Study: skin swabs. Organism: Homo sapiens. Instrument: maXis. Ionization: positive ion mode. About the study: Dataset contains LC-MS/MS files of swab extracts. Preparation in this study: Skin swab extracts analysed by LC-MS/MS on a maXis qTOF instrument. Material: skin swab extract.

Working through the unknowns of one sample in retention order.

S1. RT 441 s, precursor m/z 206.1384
"206.138","1.00" C9H20NO4+ precursor;
"191.961","0.02";
"188.127","0.12" C9H18NO3+ loss of H2O;
"187.115","0.03";
"172.040","0.03";
"170.116","0.06" C9H16NO2+ loss of 2 H2O;
"147.121","0.03";
"103.074","0.01" C5H11O2+ (*C(O)C(C)(C)CO);
"103.057","0.04";
"102.056","0.06" C4H8NO2+ (*C(=O)NCCCO);
"76.075","0.03" C3H10NO+
-> [M+H]+ of C9H19NO4, probably Dexpanthenol, CC(C)(CO)C(O)C(=O)NCCCO.
Structure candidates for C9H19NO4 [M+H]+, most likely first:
- Dexpanthenol, CC(C)(CO)C(O)C(=O)NCCCO (0.89)
- something else (0.11)

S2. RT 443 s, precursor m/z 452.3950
"452.393","0.16" C24H54NO6+ precursor;
"437.372","0.04";
"436.368","0.26";
"435.366","1.00" C24H51O6+ loss of NH3;
"285.278","0.04";
"239.149","0.09" C10H23O6+;
"177.110","0.05";
"133.086","0.09";
"89.059","0.04"
-> [M+NH4]+ of C24H50O6; a weak lead is CCCCCCCCCCCCCCOCCOCCOCCOCCOCCO or something close to it.
Structure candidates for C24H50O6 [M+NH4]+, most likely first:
- CCCCCCCCCCCCCCOCCOCCOCCOCCOCCO (0.66)
- something else (0.34)

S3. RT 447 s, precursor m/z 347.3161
"347.314","0.27" C20H43O4+ precursor;
"306.247","0.29";
"305.249","1.00";
"295.269","0.07";
"287.232","0.08";
"260.239","0.07";
"259.241","0.56" C19H31+ loss of CH12O4;
"204.179","0.08";
"203.176","0.06";
"189.163","0.09" C14H21+;
"179.171","0.06";
"177.163","0.14" C13H21+;
"175.130","0.07";
"163.141","0.07";
"158.104","0.06";
"152.102","0.06";
"151.095","0.34" C6H15O4+;
"133.082","0.06";
"111.119","0.07";
"109.105","0.09";
"95.086","0.12" C7H11+;
"89.060","0.17"
-> Ion C20H43O4+, likely [M+H]+ of C20H42O4; structure open.
Structure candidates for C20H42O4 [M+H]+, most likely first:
- 2-[2-(2-tetradecoxyethoxy)ethoxy]ethanol, CCCCCCCCCCCCCCOCCOCCOCCO (0.52)
- something else (0.48)

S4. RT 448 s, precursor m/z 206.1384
"206.138","1.00" C9H20NO4+ precursor;
"189.116","0.02";
"188.128","0.16" C9H18NO3+ loss of H2O;
"177.091","0.03";
"172.084","0.03";
"170.120","0.07";
"165.121","0.02";
"161.105","0.03";
"160.118","0.03";
"102.055","0.10" C4H8NO2+;
"91.053","0.03" C7H7+;
"77.081","0.04";
"76.075","0.01"
-> [M+H]+ of C9H19NO4; a weak lead is Dexpanthenol, CC(C)(CO)C(O)C(=O)NCCCO or something close to it. This scan alone may not settle the call.
Structure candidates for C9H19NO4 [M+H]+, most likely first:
- Dexpanthenol, CC(C)(CO)C(O)C(=O)NCCCO (0.27)
- 2-propylazepane-3,4,5,6-tetrol, CCCC1NCC(O)C(O)C(O)C1O (0.03)
- something else (0.70)

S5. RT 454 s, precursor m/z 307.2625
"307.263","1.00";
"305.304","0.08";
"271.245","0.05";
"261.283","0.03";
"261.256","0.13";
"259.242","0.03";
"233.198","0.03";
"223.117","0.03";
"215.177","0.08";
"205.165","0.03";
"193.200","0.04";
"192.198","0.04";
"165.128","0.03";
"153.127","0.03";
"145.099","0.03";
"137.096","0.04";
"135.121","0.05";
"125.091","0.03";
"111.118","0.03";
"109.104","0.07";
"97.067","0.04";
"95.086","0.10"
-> Ion C20H35O2+, likely [M+H]+ of C20H34O2; structure open.

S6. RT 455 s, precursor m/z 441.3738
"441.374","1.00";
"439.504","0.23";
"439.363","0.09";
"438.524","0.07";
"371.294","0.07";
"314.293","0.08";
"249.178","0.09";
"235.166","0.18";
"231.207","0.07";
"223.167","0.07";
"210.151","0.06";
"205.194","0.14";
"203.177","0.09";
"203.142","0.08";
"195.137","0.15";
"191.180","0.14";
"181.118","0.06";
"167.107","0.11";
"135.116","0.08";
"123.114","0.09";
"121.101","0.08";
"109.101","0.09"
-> Best ion formula, uncertain: C30H49O2+.

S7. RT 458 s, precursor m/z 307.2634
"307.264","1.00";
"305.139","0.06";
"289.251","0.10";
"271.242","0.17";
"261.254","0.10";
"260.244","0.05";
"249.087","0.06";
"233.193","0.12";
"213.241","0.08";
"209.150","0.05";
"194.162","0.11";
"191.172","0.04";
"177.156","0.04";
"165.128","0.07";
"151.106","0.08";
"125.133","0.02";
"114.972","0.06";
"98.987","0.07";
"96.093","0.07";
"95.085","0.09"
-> Ion C20H35O2+, likely [M+H]+ of C20H34O2; structure open.

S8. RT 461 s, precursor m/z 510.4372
"510.436","0.62" C27H60NO7+ precursor;
"507.325","0.04";
"496.411","0.03";
"495.417","0.09";
"494.412","0.37";
"493.407","1.00" C27H57O7+ loss of NH3;
"493.362","0.05";
"449.379","0.03";
"299.299","0.05";
"283.178","0.16" C12H27O7+;
"265.154","0.03";
"195.121","0.04" C8H19O5+;
"177.113","0.06";
"171.136","0.03";
"161.042","0.04";
"133.085","0.10";
"126.074","0.04";
"117.089","0.06" C6H13O2+;
"103.072","0.05";
"99.117","0.04";
"89.059","0.05"
-> [M+NH4]+ of C27H56O7; a weak lead is CCCCCCCCCCCCCCCOCCOCCOCCOCCOCCOCCO or something close to it.
Structure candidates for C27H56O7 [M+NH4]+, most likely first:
- CCCCCCCCCCCCCCCOCCOCCOCCOCCOCCOCCO (0.59)
- something else (0.41)

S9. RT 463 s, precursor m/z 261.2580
"261.255","1.00" C19H33+ precursor;
"219.216","0.11";
"206.193","0.15";
"205.192","0.69";
"191.178","0.49" C14H23+ loss of C5H10;
"179.180","0.34" C13H23+ loss of C6H10;
"177.163","0.28" C13H21+ loss of C6H12;
"166.164","0.19";
"165.164","0.43" C12H21+ loss of C7H12;
"163.150","0.25";
"151.149","0.46" C11H19+;
"149.181","0.09";
"149.132","0.16" C11H17+;
"137.131","0.19" C10H17+;
"125.132","0.45" C9H17+;
"123.119","0.24";
"121.104","0.11";
"111.115","0.17" C8H15+;
"109.102","0.29" C8H13+;
"97.104","0.35";
"95.083","0.35";
"93.067","0.08"
-> The ion is C19H33+. This scan alone may not settle the call.

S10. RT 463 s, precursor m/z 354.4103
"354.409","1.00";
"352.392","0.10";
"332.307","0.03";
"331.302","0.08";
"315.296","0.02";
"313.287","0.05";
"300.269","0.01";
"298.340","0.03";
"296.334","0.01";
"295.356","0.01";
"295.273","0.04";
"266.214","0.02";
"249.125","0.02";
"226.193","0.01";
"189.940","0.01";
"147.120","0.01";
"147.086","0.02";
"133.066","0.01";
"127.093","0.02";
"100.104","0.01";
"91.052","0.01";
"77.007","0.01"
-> Best ion formula, uncertain: C24H52N+.

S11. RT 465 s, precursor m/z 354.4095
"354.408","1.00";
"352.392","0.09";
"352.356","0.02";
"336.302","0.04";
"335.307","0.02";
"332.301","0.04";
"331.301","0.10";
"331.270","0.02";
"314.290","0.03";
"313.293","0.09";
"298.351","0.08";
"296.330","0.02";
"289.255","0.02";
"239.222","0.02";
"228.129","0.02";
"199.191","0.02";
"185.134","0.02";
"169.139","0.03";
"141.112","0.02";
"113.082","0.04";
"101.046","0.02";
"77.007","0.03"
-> Best ion formula, uncertain: C24H52N+.

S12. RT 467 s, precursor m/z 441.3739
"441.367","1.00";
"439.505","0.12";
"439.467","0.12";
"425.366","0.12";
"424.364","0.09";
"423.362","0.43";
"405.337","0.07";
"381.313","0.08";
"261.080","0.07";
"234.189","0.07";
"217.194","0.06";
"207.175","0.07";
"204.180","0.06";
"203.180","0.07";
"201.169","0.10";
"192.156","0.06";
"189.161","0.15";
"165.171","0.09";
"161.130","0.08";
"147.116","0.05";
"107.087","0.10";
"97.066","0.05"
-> The ion is C30H49O2+.

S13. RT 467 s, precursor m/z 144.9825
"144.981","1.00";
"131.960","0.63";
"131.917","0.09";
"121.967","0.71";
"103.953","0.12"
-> Probably not a sample metabolite as such: chromium adduct ion, CrC2H7NO3+.

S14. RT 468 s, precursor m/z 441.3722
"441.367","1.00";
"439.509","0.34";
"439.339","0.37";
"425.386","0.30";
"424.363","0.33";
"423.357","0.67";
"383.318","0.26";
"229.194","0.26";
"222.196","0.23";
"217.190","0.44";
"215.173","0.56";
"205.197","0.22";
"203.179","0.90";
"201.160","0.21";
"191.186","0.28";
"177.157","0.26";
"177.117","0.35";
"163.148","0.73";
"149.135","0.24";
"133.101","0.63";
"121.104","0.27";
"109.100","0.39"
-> The ion is C30H49O2+. Much of the strong signal is not assigned to this ion.

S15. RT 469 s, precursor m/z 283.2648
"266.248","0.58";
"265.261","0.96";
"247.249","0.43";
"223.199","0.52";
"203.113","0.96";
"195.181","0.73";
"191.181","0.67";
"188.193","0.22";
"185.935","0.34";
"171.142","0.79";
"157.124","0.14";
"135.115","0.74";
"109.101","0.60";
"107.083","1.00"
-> Best ion formula, uncertain: C18H35O2+. This scan alone may not settle the call. Much of the strong signal is not assigned to this ion.

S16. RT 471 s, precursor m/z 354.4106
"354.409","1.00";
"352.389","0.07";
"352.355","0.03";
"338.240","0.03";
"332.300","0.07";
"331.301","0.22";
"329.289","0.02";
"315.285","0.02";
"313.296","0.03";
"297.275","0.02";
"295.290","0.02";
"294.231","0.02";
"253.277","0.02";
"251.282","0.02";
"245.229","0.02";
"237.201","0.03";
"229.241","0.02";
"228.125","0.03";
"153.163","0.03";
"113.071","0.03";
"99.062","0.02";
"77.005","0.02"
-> Fragments with one fitting formula: 153.163 C11H21+, 113.071 C5H9N2O+.

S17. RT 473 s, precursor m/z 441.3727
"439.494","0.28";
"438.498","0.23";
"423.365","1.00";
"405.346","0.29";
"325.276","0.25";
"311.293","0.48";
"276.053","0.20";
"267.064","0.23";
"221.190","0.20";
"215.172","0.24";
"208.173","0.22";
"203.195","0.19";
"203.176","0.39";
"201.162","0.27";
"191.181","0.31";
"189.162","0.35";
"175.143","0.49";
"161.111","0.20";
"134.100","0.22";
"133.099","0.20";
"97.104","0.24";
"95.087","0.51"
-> Neutral losses: H2O to 423.365. Fragments with one fitting formula: 95.087 C7H11+.

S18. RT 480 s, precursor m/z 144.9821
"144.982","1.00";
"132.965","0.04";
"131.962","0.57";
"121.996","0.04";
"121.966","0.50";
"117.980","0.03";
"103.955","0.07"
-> Likely inorganic or metal-containing ion.

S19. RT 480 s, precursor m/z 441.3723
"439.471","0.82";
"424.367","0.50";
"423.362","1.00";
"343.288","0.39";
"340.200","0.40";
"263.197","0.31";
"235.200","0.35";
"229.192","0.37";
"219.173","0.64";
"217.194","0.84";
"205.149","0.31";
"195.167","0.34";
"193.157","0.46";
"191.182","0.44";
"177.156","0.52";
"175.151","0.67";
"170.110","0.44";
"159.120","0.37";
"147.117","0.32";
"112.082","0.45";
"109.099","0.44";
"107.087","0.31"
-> The ion is C30H49O2+.

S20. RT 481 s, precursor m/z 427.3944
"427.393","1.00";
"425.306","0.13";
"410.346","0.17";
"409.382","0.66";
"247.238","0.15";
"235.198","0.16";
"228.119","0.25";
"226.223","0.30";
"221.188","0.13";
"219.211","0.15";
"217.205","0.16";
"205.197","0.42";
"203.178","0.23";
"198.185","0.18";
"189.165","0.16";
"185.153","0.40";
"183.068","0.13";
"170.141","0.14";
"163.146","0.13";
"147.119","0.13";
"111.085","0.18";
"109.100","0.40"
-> Best ion formula, uncertain: C30H51O+.

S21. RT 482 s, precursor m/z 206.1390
"206.138","1.00" C9H20NO4+ precursor;
"189.133","0.05";
"188.149","0.04";
"188.126","0.11" C9H18NO3+ loss of H2O;
"171.125","0.02";
"170.112","0.06";
"103.076","0.03" C5H11O2+ (*C(O)C(C)(C)CO);
"102.053","0.02"
-> [M+H]+ of C9H19NO4, probably Dexpanthenol, CC(C)(CO)C(O)C(=O)NCCCO. This scan alone may not settle the call.
Structure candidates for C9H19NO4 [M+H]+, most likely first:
- Dexpanthenol, CC(C)(CO)C(O)C(=O)NCCCO (0.86)
- something else (0.14)

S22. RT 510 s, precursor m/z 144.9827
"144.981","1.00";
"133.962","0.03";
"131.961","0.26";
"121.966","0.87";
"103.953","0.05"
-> Best ion formula, uncertain: C5H2N2NaS+. This scan alone may not settle the call. Much of the strong signal is not assigned to this ion.
